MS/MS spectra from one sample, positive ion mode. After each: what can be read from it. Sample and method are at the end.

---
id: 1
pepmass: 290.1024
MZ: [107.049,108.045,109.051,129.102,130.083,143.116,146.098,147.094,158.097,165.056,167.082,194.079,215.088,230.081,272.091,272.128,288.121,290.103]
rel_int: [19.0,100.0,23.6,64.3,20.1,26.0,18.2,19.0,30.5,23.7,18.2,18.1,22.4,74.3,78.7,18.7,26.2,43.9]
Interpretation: Precursor loses H2O to 272.091, C2H4O2 to 230.081. Tentative composition C15H16NO5+. This scan alone may not settle the call. Eluted at 129 s.

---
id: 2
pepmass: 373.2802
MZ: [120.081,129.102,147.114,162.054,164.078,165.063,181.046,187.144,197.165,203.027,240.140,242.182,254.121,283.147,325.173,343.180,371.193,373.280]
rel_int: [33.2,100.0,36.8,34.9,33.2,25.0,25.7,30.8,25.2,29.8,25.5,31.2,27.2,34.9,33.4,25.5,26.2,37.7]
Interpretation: Tentative composition C18H37N4O4+. This scan alone may not settle the call. Eluted at 130 s.

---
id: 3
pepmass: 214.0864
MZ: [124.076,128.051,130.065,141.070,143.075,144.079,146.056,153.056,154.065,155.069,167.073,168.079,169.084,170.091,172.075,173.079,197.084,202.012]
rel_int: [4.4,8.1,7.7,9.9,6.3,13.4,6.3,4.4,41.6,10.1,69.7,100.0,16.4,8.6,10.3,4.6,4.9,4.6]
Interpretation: Precursor loses C2H2O to 172.075, CH2O2 to 168.079, C2H4O2 to 154.065. Fragments: 172.075 C11H10NO+, 154.065 C11H8N+, 141.070 C11H9+, 130.065 C9H8N+, 128.051 C9H6N+. Likely formula C13H11NO2 ([M+H]+, ion C13H12NO2+). Eluted at 134 s.

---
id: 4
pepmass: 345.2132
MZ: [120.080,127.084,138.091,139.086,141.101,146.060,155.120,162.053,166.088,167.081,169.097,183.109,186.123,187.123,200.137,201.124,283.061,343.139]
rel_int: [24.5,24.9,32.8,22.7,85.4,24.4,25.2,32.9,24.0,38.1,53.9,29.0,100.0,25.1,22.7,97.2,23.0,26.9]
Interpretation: Likely formula C15H28N4O5 ([M+H]+, ion C15H29N4O5+). This scan alone may not settle the call. Estimated probability 0.76. Eluted at 134 s.
Structure candidates for C15H28N4O5 [M+H]+, most likely first: 0.14 Asn-Val-Leu, CC(C)CC(NC(=O)C(NC(=O)C(N)CC(N)=O)C(C)C)C(=O)O; 0.04 Asn-Val-Ile, CCC(C)C(NC(=O)C(NC(=O)C(N)CC(N)=O)C(C)C)C(=O)O; 0.82 something else

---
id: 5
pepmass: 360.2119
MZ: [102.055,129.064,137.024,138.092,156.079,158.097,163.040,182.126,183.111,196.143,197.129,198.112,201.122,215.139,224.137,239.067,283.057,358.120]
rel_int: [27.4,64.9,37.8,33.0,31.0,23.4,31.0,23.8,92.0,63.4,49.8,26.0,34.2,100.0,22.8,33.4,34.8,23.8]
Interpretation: Likely formula C16H29N3O6 ([M+H]+, ion C16H30N3O6+). This scan alone may not settle the call. Estimated probability 0.85. Eluted at 134 s.

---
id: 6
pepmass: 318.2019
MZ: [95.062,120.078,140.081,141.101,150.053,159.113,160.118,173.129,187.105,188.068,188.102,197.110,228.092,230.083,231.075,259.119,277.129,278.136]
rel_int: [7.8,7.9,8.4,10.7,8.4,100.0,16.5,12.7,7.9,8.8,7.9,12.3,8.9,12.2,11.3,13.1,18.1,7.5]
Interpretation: Tentative composition C14H28N3O5+. This scan alone may not settle the call. Estimated probability 0.79. Eluted at 134 s.

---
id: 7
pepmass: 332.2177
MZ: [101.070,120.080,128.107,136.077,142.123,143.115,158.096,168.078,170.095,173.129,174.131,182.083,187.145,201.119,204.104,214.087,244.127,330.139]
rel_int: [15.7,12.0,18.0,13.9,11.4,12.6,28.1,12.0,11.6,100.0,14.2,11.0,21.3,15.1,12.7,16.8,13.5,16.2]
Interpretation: Likely formula C15H29N3O5 ([M+H]+, ion C15H30N3O5+). This scan alone may not settle the call. Estimated probability 0.85. Eluted at 136 s.

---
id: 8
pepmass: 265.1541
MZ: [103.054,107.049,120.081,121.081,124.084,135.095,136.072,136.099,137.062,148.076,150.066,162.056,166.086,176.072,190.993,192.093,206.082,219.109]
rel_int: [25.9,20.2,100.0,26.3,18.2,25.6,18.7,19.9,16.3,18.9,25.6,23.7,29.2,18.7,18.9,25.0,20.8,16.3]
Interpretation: Precursor loses C3H9N to 206.082. Fragments: 166.086 C9H12NO2+, 120.081 C8H10N+, 103.054 C8H7+. Tentative composition C14H21N2O3+. Estimated probability 0.53. Eluted at 136 s.

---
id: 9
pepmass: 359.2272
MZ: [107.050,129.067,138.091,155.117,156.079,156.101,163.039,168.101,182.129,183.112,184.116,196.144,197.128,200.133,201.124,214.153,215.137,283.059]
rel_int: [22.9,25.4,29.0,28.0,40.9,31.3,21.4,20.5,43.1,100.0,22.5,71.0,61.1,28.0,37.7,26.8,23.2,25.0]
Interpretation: No confident formula. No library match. Eluted at 138 s.

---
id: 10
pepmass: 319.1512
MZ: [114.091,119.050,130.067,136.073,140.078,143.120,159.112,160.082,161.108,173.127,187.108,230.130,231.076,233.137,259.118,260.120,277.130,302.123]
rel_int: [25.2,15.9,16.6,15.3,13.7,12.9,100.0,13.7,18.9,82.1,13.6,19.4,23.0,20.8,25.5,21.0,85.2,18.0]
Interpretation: Precursor loses NH3 to 302.123. Tentative composition C14H19N6O3+. This scan alone may not settle the call. Estimated probability 0.71. Eluted at 139 s.

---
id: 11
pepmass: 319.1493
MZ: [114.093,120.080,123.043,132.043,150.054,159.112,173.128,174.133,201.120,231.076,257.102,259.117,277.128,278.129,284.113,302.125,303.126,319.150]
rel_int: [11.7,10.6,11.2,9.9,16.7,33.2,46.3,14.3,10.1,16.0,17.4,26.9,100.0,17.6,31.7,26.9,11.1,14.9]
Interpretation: Precursor loses NH3 to 302.125, H2O + NH3 to 284.113. Tentative composition C14H19N6O3+. This scan alone may not settle the call. Estimated probability 0.72. Eluted at 142 s.

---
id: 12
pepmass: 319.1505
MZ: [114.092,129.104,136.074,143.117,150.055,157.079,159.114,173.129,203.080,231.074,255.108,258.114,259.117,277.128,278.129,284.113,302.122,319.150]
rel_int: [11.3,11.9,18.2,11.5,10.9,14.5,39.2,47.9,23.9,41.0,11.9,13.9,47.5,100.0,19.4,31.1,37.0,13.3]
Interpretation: Precursor loses NH3 to 302.122, H2O + NH3 to 284.113. Fragments: 277.128 C13H17N4O3+, 159.114 C7H15N2O2+. Tentative composition C14H19N6O3+. Estimated probability 0.74. Eluted at 143 s.

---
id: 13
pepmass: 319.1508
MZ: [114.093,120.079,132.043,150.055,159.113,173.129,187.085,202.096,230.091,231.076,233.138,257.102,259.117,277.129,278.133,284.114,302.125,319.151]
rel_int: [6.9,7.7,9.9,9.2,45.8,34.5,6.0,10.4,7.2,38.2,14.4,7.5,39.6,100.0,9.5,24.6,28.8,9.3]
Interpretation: Precursor loses NH3 to 302.125, H2O + NH3 to 284.114. Tentative composition C14H19N6O3+. Estimated probability 0.74. Eluted at 148 s.

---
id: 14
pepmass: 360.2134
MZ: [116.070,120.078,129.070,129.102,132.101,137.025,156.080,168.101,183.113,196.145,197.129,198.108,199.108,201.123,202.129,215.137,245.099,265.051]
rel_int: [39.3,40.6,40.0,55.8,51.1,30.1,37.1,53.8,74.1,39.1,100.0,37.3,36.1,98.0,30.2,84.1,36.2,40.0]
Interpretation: Tentative composition C16H30N3O6+. This scan alone may not settle the call. Estimated probability 0.76. Eluted at 149 s.
Structure candidates for C16H29N3O6 [M+H]+, most likely first: 0.10 Leu-Glu-Val, CC(C)CC(N)C(=O)NC(CCC(=O)O)C(=O)NC(C(=O)O)C(C)C; 0.06 Val-Glu-Ile, CCC(C)C(NC(=O)C(CCC(=O)O)NC(=O)C(N)C(C)C)C(=O)O; 0.05 Glu-Val-Leu, CC(C)CC(NC(=O)C(NC(=O)C(N)CCC(=O)O)C(C)C)C(=O)O; 0.05 Ile-Glu-Val, CCC(C)C(N)C(=O)NC(CCC(=O)O)C(=O)NC(C(=O)O)C(C)C; 0.74 something else

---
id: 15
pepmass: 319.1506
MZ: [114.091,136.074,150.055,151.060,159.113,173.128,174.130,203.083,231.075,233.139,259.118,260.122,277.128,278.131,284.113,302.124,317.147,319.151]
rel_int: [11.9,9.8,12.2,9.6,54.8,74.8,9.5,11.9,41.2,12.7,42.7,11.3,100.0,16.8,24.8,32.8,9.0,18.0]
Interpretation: Precursor loses NH3 to 302.124, H2O + NH3 to 284.113. Main product ions: 277.128 C13H17N4O3+, 259.118 C13H15N4O2+, 159.113 C7H15N2O2+. Tentative composition C14H19N6O3+. Estimated probability 0.74. Eluted at 149 s.

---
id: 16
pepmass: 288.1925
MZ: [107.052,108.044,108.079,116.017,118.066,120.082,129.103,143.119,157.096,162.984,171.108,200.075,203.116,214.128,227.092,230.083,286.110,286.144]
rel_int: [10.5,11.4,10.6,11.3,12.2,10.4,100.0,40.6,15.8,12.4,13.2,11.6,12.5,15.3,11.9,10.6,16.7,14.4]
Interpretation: Likely formula C13H25N3O4 ([M+H]+, ion C13H26N3O4+). This scan alone may not settle the call. Estimated probability 0.74. Eluted at 150 s.

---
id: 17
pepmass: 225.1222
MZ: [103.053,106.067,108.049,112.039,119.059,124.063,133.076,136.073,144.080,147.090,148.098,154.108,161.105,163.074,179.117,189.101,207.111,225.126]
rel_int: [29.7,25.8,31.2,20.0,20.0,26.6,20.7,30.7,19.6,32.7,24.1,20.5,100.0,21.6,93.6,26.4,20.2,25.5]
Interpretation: Precursor loses H2O to 207.111, 2 H2O to 189.101, CH2O2 to 179.117, CH2O2 + H2O to 161.105. Tentative composition C11H17N2O3+. This scan alone may not settle the call. Estimated probability 0.57. Eluted at 153 s.

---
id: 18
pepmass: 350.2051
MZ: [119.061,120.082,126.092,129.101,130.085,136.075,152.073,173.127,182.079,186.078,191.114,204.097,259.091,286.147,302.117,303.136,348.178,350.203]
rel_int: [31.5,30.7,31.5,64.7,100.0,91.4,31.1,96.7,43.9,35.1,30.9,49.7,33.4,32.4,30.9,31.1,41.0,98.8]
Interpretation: Tentative composition C16H29N3NaO4+. Another ion of the same compound would help confirm this. Estimated probability 0.74. Eluted at 158 s.

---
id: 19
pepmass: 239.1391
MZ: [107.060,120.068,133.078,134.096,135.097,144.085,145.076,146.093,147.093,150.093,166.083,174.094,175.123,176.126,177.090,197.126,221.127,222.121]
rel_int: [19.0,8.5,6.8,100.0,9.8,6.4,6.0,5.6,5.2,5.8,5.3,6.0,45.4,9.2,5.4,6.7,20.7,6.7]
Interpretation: Precursor loses H2O to 221.127, CH2O2 + H2O to 175.123. Fragments: 221.127 C12H17N2O2+, 175.123 C11H15N2+, 134.096 C9H12N+. Tentative composition C12H19N2O3+. Estimated probability 0.53. Eluted at 159 s.

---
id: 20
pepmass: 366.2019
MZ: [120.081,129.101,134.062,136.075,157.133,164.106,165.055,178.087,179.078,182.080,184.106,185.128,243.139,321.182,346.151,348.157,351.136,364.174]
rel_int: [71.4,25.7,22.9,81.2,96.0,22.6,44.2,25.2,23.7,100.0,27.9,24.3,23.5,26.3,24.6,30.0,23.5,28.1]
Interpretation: Precursor loses CH3NO to 321.182. Tentative composition C18H28N3O5+. This scan alone may not settle the call. Estimated probability 0.69. Eluted at 161 s.
Structure candidates for C18H27N3O5 [M+H]+, most likely first: 0.13 Phe-Leu-Ser, CC(C)CC(NC(=O)C(N)Cc1ccccc1)C(=O)NC(CO)C(=O)O; 0.10 Phe-Ile-Ser, CCC(C)C(NC(=O)C(N)Cc1ccccc1)C(=O)NC(CO)C(=O)O; 0.03 Phe-Ser-Leu, CC(C)CC(NC(=O)C(CO)NC(=O)C(N)Cc1ccccc1)C(=O)O; 0.03 Phe-Ser-Ile, CCC(C)C(NC(=O)C(CO)NC(=O)C(N)Cc1ccccc1)C(=O)O; 0.71 something else

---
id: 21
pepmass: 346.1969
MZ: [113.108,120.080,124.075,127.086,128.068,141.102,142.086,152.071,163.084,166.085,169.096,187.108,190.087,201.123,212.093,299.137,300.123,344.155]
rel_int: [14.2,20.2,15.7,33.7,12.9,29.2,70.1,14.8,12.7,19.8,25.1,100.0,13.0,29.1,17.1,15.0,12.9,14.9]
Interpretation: Tentative composition C15H28N3O6+. This scan alone may not settle the call. Estimated probability 0.71. Eluted at 162 s.
Structure candidates for C15H27N3O6 [M+H]+, most likely first: 0.10 Val-Asp-Ile, CCC(C)C(NC(=O)C(CC(=O)O)NC(=O)C(N)C(C)C)C(=O)O; 0.04 Asp-Val-Leu, CC(C)CC(NC(=O)C(NC(=O)C(N)CC(=O)O)C(C)C)C(=O)O; 0.03 Leu-Asp-Val, CC(C)CC(N)C(=O)NC(CC(=O)O)C(=O)NC(C(=O)O)C(C)C; 0.83 something else

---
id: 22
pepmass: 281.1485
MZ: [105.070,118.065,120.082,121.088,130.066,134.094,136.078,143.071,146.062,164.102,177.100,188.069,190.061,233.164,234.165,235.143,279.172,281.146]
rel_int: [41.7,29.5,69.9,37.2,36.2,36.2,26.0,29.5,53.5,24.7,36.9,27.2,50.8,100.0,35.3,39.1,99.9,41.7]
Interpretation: Precursor loses CH2O2 to 235.143. No confident formula. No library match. Eluted at 164 s.

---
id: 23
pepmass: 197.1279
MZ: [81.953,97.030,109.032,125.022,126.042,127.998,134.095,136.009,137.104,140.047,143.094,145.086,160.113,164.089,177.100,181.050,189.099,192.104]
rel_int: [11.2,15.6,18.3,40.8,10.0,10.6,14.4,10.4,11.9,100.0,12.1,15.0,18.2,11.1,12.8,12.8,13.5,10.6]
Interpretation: No confident formula. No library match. Eluted at 168 s.

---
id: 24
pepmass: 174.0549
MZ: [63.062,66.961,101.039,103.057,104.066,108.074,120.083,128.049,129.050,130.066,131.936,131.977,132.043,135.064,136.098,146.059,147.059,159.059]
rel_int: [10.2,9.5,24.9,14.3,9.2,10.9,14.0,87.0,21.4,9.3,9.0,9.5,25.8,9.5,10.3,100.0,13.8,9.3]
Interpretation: Precursor loses CO to 146.059, C2H2O to 132.043, CH2O2 to 128.049. Peaks explained: 146.059 C9H8NO+, 128.049 C9H6N+. Likely formula C10H7NO2 ([M+H]+, ion C10H8NO2+). Estimated probability 0.90. Eluted at 171 s.
Structure candidates, most likely first: 0.07 Quinoline-3-carboxylic acid, O=C(O)c1cnc2ccccc2c1 as [M+H]+; 0.05 1-Nitroso-2-naphthol, O=Nc1c(O)ccc2ccccc12 as [M+H]+; 0.04 (2-oxo-2,3-dihydro-1H-indol-3-yl)acetic acid, O=C(O)CC1C(O)=Nc2ccccc21 as [M+H-H2O]+; 0.84 something else

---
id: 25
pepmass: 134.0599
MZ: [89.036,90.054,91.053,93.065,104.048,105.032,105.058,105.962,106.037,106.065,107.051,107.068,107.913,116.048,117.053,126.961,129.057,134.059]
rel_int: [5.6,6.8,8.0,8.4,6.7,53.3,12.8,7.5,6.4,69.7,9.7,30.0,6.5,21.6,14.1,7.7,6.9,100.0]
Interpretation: Precursor loses H2O to 116.048, CO to 106.065. Likely formula C8H7NO ([M+H]+, ion C8H8NO+). This scan alone may not settle the call. Estimated probability 0.73. Eluted at 173 s.
Structure candidates for C8H7NO [M+H]+, most likely first: 0.18 2-Oxindole, O=C1Cc2ccccc2N1; 0.04 5-hydroxyindole, Oc1ccc2[nH]ccc2c1; 0.03 2H-1,2-benzoxazine, C1=Cc2ccccc2ON1; 0.03 4-Hydroxyindole, Oc1cccc2[nH]ccc12; 0.72 something else

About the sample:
Organisms in the study include: Homo sapiens, Rattus norvegicus
Mass spectrometer: maXis
Preparation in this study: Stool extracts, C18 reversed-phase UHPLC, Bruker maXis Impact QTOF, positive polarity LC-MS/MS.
Material: stool
Method: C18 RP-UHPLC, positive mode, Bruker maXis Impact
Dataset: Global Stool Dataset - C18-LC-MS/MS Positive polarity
